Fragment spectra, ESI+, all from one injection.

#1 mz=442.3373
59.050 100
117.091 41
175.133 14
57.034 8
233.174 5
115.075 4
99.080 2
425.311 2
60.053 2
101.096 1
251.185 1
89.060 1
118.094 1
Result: Likely PPG (7), CC(O)COC(C)COC(C)COC(C)COC(C)COC(C)COC(C)CO (C21H44O8, [M+NH4]+). Retention 4.2 min.
Fragment ions: 233.174 = C12H25O4+; 175.133 = C9H19O3+; 117.091 = C6H13O2+; 59.050 = C3H7O+; 57.034 = C3H5O+
Chance of each structure for C21H44O8 [M+NH4]+: PPG (7), CC(O)COC(C)COC(C)COC(C)COC(C)COC(C)COC(C)CO, p=0.86; CC(O)COCC(C)OCC(C)OCC(C)OCC(C)OCC(C)OCC(C)O, p=0.03; none of these, p=0.11

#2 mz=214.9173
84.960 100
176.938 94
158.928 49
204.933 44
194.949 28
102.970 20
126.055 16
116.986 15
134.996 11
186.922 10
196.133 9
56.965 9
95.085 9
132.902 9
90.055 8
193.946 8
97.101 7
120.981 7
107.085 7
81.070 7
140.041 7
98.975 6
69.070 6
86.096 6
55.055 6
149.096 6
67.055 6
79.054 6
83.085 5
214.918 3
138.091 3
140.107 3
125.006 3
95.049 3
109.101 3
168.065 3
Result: Likely inorganic or metal-containing ion. Retention 4.2 min.

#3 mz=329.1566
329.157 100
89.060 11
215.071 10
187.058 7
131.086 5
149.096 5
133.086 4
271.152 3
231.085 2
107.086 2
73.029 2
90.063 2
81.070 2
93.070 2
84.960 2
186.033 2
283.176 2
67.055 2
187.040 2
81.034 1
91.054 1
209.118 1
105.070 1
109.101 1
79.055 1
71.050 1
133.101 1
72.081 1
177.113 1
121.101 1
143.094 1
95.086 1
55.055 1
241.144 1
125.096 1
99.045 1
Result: Ion formula probably C14H26NaO7+. Another ion of the same compound would help confirm this. Retention 4.2 min.
Fragment ions: 329.157 = C14H26NaO7+ (precursor); 271.152 = C12H24NaO5+ (C2H2O2 lost); 241.144 = C13H21O4+ (CH5NaO3 lost); 231.085 = C8H16NaO6+ (C6H10O lost); 209.118 = C12H17O3+; 187.058 = C6H12NaO5+; 149.096 = C10H13O+; 131.086 = C10H11+; 125.096 = C8H13O+; 121.101 = C9H13+; 109.101 = C8H13+; 107.086 = C8H11+; 105.070 = C8H9+; 99.045 = C5H7O2+; 95.086 = C7H11+; 93.070 = C7H9+; 91.054 = C7H7+; 89.060 = C4H9O2+; 81.070 = C6H9+; 81.034 = C5H5O+; 79.055 = C6H7+; 73.029 = C3H5O2+; 71.050 = C4H7O+; 67.055 = C5H7+; 55.055 = C4H7+

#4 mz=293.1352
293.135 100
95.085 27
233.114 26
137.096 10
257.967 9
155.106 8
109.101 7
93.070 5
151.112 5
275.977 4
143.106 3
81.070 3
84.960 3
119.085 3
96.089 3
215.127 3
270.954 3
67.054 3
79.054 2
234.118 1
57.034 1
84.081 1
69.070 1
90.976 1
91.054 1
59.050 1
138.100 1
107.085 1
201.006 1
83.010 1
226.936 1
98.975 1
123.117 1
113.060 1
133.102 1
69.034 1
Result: Ion formula probably C14H22NaO5+. Retention 4.2 min.
Fragment ions: 293.135 = C14H22NaO5+ (precursor); 233.114 = C12H18NaO3+ (C2H4O2 lost); 215.127 = C11H19O4+ (C3H3NaO lost); 155.106 = C9H15O2+; 151.112 = C10H15O+; 143.106 = C8H15O2+; 137.096 = C9H13O+; 119.085 = C9H11+; 109.101 = C8H13+; 95.085 = C7H11+; 93.070 = C7H9+; 81.070 = C6H9+; 79.054 = C6H7+; 69.070 = C5H9+; 67.054 = C5H7+; 57.034 = C3H5O+

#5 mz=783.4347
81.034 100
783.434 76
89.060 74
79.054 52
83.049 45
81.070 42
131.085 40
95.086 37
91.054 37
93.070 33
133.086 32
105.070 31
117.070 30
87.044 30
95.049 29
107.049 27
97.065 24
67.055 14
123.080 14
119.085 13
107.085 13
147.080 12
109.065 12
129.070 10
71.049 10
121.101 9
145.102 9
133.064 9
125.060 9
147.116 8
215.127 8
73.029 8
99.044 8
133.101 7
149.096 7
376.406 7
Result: Likely formula C35H68O17 ([M+Na]+, ion C35H68NaO17+). Another ion of the same compound would help confirm this. Retention 4.2 min.
Fragment ions: 783.434 = C35H68NaO17+ (precursor); 149.096 = C10H13O+; 147.116 = C11H15+; 147.080 = C10H11O+; 145.102 = C11H13+; 133.064 = C9H9O+; 131.085 = C10H11+; 129.070 = C10H9+; 125.060 = C7H9O2+; 123.080 = C8H11O+; 121.101 = C9H13+; 119.085 = C9H11+; 117.070 = C9H9+; 109.065 = C7H9O+; 107.085 = C8H11+; 107.049 = C7H7O+; 105.070 = C8H9+; 99.044 = C5H7O2+; 97.065 = C6H9O+; 95.086 = C7H11+; 95.049 = C6H7O+; 93.070 = C7H9+; 91.054 = C7H7+; 89.060 = C4H9O2+; 87.044 = C4H7O2+; 83.049 = C5H7O+; 81.070 = C6H9+; 81.034 = C5H5O+; 79.054 = C6H7+; 73.029 = C3H5O2+; 71.049 = C4H7O+; 67.055 = C5H7+

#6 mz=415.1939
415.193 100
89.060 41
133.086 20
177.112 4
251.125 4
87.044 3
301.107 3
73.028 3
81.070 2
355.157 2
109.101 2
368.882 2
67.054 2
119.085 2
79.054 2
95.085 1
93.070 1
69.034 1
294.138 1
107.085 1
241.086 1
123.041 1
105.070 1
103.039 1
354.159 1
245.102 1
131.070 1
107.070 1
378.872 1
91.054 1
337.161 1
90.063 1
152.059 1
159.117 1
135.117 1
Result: Ion formula probably C18H32NaO9+. Another ion of the same compound would help confirm this. Retention 4.2 min.
Fragment ions: 415.193 = C18H32NaO9+ (precursor); 251.125 = C12H20NaO4+; 177.112 = C8H17O4+; 109.101 = C8H13+; 89.060 = C4H9O2+; 87.044 = C4H7O2+; 81.070 = C6H9+; 73.028 = C3H5O2+

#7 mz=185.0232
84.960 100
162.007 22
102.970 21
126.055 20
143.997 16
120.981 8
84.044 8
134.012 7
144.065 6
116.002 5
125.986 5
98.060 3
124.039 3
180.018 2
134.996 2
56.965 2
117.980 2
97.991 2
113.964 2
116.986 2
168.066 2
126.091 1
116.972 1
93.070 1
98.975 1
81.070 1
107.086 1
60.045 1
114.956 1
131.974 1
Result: Likely calcium adduct ion: CaC5H9N2O3+. Retention 4.1 min.

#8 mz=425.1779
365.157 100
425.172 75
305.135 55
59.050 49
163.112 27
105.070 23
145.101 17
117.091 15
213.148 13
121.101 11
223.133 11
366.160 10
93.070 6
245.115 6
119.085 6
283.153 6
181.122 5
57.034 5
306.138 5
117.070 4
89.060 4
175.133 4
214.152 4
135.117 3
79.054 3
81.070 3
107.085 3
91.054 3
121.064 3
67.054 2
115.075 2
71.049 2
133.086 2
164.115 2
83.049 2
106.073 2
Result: Mass differences fit C2H4O2 to 365.157. Low-mass fragments fit 163.112 C11H15O+, 145.101 C11H13+, 121.101 C9H13+, 119.085 C9H11+, 117.091 C6H13O2+, 105.070 C8H9+, 93.070 C7H9+, 59.050 C3H7O+. Tentative formulas, best first: C25H29O4S+ 0.39; C19H30NaO9+ 0.27. Retention 4.2 min.

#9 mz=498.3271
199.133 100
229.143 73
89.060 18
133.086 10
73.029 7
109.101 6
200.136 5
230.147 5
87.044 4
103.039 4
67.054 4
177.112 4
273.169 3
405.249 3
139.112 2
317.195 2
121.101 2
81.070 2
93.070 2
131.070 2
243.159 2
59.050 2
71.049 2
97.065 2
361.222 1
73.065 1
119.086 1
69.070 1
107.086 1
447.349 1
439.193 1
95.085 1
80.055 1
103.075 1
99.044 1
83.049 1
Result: Likely formula C23H44O10 ([M+NH4]+, ion C23H48NO10+). Retention 4.2 min.
Fragment ions: 229.143 = C12H21O4+; 199.133 = C11H19O3+; 109.101 = C8H13+; 103.039 = C4H7O3+; 89.060 = C4H9O2+; 87.044 = C4H7O2+; 73.029 = C3H5O2+

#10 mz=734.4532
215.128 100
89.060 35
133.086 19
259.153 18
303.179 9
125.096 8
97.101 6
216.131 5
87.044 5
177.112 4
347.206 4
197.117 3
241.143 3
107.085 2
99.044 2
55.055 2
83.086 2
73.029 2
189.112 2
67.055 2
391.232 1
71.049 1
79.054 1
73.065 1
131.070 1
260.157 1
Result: Likely formula C33H64O16 ([M+NH4]+, ion C33H68NO16+). Retention 4.2 min.
Fragment ions: 347.206 = C17H31O7+; 303.179 = C15H27O6+; 259.153 = C13H23O5+; 215.128 = C11H19O4+; 177.112 = C8H17O4+; 125.096 = C8H13O+; 97.101 = C7H13+; 89.060 = C4H9O2+; 87.044 = C4H7O2+

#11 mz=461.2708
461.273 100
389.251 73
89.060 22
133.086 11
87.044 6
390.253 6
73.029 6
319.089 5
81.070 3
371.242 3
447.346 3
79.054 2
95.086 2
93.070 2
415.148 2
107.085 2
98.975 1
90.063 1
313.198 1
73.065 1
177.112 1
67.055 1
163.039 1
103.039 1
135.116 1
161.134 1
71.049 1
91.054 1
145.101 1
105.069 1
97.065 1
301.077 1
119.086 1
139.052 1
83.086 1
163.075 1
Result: Ion formula probably C27H41O4S+. Another ion of the same compound would help confirm this. Retention 4.2 min.
Fragment ions: 461.273 = C27H41O4S+ (precursor); 389.251 = C24H37O2S+ (C3H4O2 lost); 87.044 = C4H7O2+; 81.070 = C6H9+; 73.029 = C3H5O2+

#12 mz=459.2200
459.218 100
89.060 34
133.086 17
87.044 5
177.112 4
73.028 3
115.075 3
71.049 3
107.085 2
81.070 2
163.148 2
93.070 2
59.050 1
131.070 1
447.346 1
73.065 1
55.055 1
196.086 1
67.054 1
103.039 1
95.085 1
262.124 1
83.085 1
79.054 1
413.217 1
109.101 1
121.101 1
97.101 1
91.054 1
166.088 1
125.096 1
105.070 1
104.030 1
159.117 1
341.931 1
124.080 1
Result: Low-mass fragments fit 163.148 C12H19+, 115.075 C6H11O2+, 107.085 C8H11+, 93.070 C7H9+, 89.060 C4H9O2+, 87.044 C4H7O2+, 81.070 C6H9+, 73.028 C3H5O2+, 71.049 C4H7O+. Often a marker: 89.060 (polyethylene glycol unit); isomers are possible. Tentative formulas, best first: C20H36NaO10+ 0.16. Retention 4.2 min.

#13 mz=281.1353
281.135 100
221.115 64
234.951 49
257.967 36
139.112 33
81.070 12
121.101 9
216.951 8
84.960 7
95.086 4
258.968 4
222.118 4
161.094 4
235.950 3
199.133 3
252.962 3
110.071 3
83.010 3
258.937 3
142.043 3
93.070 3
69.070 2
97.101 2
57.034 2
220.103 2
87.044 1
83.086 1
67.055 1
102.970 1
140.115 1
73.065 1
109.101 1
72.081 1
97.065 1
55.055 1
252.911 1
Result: Likely metal adduct ion. Retention 4.1 min.

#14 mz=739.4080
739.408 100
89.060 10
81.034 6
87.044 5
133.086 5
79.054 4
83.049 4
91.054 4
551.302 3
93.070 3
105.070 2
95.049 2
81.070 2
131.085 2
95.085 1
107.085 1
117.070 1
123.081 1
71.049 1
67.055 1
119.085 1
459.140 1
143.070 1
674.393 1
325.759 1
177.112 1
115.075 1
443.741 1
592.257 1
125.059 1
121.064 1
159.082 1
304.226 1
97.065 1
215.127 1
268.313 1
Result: Likely formula C33H64O16 ([M+Na]+, ion C33H64NaO16+). Another ion of the same compound would help confirm this. Retention 4.2 min.
Fragment ions: 739.408 = C33H64NaO16+ (precursor); 551.302 = C24H48NaO12+; 215.127 = C11H19O4+; 177.112 = C8H17O4+; 143.070 = C7H11O3+; 131.085 = C10H11+; 125.059 = C7H9O2+; 123.081 = C8H11O+; 121.064 = C8H9O+; 119.085 = C9H11+; 117.070 = C9H9+; 115.075 = C6H11O2+; 107.085 = C8H11+; 105.070 = C8H9+; 97.065 = C6H9O+; 95.085 = C7H11+; 95.049 = C6H7O+; 93.070 = C7H9+; 91.054 = C7H7+; 89.060 = C4H9O2+; 87.044 = C4H7O2+; 83.049 = C5H7O+; 81.070 = C6H9+; 81.034 = C5H5O+; 79.054 = C6H7+; 71.049 = C4H7O+; 67.055 = C5H7+

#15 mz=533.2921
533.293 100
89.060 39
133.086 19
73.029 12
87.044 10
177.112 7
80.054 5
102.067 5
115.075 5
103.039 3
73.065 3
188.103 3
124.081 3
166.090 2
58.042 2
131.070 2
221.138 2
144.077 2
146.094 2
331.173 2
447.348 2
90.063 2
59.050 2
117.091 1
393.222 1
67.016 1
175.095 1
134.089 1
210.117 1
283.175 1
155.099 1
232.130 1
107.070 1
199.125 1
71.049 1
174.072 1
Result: Ion formula probably C24H46NaO11+. The call may need more than this one scan. Retention 4.2 min.
Fragment ions: 533.293 = C24H46NaO11+ (precursor); 331.173 = C14H28NaO7+; 221.138 = C10H21O5+; 177.112 = C8H17O4+; 131.070 = C6H11O3+; 115.075 = C6H11O2+; 103.039 = C4H7O3+; 89.060 = C4H9O2+; 87.044 = C4H7O2+; 73.065 = C4H9O+; 73.029 = C3H5O2+
Chance of each structure for C24H46O11 [M+Na]+: CCCCCCCC(=O)OCCOCCOCCOCCOCCOCCOCCOCC(=O)O, p=0.14; CCCCC(CC)C(=O)OCCOCCOCCOCCOCCOCCOCCOCC(=O)O, p=0.08; none of these, p=0.78

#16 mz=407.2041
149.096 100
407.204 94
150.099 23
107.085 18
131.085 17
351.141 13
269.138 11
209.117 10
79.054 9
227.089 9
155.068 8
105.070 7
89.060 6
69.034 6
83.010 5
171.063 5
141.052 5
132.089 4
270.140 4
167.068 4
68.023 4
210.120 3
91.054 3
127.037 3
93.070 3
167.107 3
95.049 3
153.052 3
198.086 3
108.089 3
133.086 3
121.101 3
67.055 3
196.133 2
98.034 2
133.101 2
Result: Likely formula C20H32O7 ([M+Na]+, ion C20H32NaO7+). Retention 4.1 min.
Fragment ions: 407.204 = C20H32NaO7+ (precursor); 351.141 = C16H24NaO7+ (C4H8 lost); 269.138 = C14H21O5+; 227.089 = C9H16NaO5+; 209.117 = C12H17O3+; 171.063 = C6H12NaO4+; 155.068 = C6H12NaO3+; 149.096 = C10H13O+; 141.052 = C5H10NaO3+; 131.085 = C10H11+; 107.085 = C8H11+; 105.070 = C8H9+; 89.060 = C4H9O2+; 83.010 = C2H4NaO2+; 79.054 = C6H7+; 69.034 = C4H5O+

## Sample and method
Species: Homo sapiens
Instrument: Q Exactive
Study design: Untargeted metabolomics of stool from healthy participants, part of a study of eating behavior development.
Method: C18 RP-UHPLC, Q Exactive, positive mode
Clinical group: healthy
Extract: ethanol-water (9:1)
Material: stool
Study: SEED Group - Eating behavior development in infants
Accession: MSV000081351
